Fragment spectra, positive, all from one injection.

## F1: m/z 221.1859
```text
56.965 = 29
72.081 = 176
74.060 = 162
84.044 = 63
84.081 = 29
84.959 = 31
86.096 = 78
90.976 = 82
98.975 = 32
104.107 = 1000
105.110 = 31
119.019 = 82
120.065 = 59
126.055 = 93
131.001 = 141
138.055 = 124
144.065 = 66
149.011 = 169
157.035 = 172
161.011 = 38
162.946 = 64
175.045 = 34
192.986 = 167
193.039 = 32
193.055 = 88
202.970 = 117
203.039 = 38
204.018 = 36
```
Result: Fragments with one fitting formula: 104.107 C5H14NO+, 74.060 C3H8NO+, 72.081 C4H10N+. Retention 0.3 min.

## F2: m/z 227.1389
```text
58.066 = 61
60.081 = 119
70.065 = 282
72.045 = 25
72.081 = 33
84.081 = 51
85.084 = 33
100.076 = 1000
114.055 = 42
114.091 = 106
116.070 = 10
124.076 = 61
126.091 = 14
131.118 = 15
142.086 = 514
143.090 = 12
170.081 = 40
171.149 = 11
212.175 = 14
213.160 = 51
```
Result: Assigned ions: 142.086 C7H12NO2+, 100.076 C5H10NO+, 70.065 C4H8N+, 60.081 C3H10N+. Best ion formula, uncertain: C11H19N2O3+. (p = 0.59). Retention 0.3 min.

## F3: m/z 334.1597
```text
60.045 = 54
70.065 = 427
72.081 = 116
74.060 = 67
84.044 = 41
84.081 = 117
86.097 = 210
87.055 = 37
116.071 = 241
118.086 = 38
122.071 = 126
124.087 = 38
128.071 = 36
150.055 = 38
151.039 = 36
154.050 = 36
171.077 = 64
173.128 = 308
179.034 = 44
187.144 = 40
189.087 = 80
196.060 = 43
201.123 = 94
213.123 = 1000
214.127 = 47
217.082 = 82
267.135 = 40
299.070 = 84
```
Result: Fragments with one fitting formula: 173.128 C8H17N2O2+, 116.071 C5H10NO2+, 70.065 C4H8N+. Retention 0.5 min.

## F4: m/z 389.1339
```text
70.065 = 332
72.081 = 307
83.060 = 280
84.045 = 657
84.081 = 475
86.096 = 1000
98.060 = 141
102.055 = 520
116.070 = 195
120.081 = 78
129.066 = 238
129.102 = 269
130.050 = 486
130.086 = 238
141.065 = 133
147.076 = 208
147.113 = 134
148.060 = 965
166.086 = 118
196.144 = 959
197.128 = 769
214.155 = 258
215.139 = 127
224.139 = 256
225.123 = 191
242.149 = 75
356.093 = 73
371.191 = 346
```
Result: Fragments with one fitting formula: 102.055 C4H8NO2+, 86.096 C5H12N+, 84.045 C4H6NO+. Retention 0.5 min.

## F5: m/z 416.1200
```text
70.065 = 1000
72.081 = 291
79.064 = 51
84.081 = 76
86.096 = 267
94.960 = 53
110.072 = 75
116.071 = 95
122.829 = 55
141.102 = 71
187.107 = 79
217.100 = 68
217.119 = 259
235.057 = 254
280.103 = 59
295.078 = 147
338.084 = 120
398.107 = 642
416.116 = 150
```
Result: Fragments with one fitting formula: 86.096 C5H12N+, 72.081 C4H10N+, 70.065 C4H8N+. Retention 0.7 min.

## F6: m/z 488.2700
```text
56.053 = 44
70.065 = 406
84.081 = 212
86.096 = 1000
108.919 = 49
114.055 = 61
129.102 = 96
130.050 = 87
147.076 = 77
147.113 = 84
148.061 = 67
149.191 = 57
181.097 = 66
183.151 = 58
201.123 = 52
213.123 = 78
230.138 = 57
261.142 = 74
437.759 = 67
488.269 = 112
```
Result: Fragments with one fitting formula: 86.096 C5H12N+, 84.081 C5H10N+, 70.065 C4H8N+. Retention 1.1 min.

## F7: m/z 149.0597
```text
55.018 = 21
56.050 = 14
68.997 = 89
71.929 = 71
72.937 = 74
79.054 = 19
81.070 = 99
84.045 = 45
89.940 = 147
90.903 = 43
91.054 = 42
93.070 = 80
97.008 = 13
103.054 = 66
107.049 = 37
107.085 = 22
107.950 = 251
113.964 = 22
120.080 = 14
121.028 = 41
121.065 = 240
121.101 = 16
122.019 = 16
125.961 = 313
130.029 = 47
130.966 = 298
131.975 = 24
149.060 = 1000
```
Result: Neutral losses: CO to 121.065, C2H4 to 121.028, C2H2O to 107.049, CH2O2 to 103.054. Peaks explained: 121.065 C8H9O+, 68.997 C3HO2+. Best ion formula, uncertain: C9H9O2+. Retention 1.1 min.

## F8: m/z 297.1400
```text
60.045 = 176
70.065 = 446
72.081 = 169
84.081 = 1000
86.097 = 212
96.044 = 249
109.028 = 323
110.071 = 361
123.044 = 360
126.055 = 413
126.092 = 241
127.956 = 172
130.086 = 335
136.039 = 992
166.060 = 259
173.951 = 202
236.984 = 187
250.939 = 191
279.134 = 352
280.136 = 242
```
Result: Fragments with one fitting formula: 126.055 C6H8NO2+, 84.081 C5H10N+, 70.065 C4H8N+. Retention 1.2 min.

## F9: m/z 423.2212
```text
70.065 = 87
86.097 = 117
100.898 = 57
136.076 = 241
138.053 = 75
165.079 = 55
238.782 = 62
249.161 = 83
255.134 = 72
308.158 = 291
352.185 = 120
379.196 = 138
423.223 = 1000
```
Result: Main product ions: 308.158 C13H23N3NaO4+, 136.076 C8H10NO+. Best ion formula, uncertain: C18H32N4NaO6+. (p = 0.54). Retention 1.4 min.
Ranked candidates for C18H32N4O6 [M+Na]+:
0.14 Ala-Leu-Thr-Pro, CC(C)CC(NC(=O)C(C)N)C(=O)NC(C(=O)N1CCCC1C(=O)O)C(C)O
0.86 something else

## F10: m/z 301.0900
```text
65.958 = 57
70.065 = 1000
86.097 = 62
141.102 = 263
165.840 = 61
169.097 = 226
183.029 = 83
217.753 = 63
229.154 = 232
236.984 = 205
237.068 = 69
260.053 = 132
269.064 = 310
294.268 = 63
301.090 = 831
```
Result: Neutral losses: CH4O to 269.064. Fragments with one fitting formula: 169.097 C8H13N2O2+, 86.097 C5H12N+, 70.065 C4H8N+. Retention 1.5 min.

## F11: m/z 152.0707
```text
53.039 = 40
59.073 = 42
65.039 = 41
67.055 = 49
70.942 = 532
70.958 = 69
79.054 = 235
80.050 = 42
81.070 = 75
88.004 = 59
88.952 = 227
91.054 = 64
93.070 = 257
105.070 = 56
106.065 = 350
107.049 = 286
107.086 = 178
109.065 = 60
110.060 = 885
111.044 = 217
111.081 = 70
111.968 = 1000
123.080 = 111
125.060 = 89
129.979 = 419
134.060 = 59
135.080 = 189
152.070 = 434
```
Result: Neutral losses: C2H2O to 110.060, CH3NO to 107.049, CH2O2 to 106.065. Likely formula C8H9NO2 ([M+H]+, ion C8H10NO2+). Retention 1.5 min.

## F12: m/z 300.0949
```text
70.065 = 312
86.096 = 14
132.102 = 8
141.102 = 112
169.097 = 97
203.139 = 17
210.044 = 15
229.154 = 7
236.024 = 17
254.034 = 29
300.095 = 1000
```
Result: Fragments with one fitting formula: 169.097 C8H13N2O2+, 141.102 C7H13N2O+, 70.065 C4H8N+. Formula candidates: C13H15N3NaO4+ (score 0.08, explains 69%). Retention 1.6 min.

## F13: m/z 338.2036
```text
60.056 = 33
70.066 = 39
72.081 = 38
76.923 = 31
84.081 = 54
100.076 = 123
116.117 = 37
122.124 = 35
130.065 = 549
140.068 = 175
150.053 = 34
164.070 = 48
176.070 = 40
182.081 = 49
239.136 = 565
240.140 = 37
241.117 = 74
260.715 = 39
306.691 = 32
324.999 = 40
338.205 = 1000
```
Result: Main product ions: 239.136 C10H20N2NaO3+, 140.068 C5H11NNaO2+, 130.065 C9H8N+, 100.076 C5H10NO+. Likely formula C15H29N3O4 ([M+Na]+, ion C15H29N3NaO4+). (p = 0.90). Retention 1.8 min.
Ranked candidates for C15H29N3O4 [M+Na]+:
0.41 CC(C)C(N)C(=O)NC(C(=O)NC(C(=O)O)C(C)C)C(C)C
0.59 something else

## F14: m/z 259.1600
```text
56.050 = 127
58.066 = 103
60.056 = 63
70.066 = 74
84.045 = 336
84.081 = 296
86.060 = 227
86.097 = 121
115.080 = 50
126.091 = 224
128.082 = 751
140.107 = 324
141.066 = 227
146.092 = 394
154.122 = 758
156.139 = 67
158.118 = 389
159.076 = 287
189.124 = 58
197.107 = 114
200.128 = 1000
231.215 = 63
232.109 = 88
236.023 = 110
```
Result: Fragments with one fitting formula: 154.122 C9H16NO+, 128.082 C5H10N3O+, 84.045 C4H6NO+. Retention 1.8 min.

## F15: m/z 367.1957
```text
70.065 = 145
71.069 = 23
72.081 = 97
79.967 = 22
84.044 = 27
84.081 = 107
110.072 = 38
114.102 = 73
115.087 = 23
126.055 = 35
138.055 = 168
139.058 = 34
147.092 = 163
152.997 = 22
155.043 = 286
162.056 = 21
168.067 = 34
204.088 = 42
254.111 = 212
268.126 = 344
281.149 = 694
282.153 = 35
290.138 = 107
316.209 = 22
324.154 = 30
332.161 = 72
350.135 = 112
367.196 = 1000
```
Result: Fragments with one fitting formula: 147.092 C9H11N2+, 138.055 C7H8NO2+, 70.065 C4H8N+. Retention 2.1 min.

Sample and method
Species: Homo sapiens
Acquired on: Q Exactive
Preparation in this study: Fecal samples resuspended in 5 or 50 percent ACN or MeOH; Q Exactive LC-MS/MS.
Material: feces
Extract: 5% methanol
Study: Fecal characterization test dataset
Accession: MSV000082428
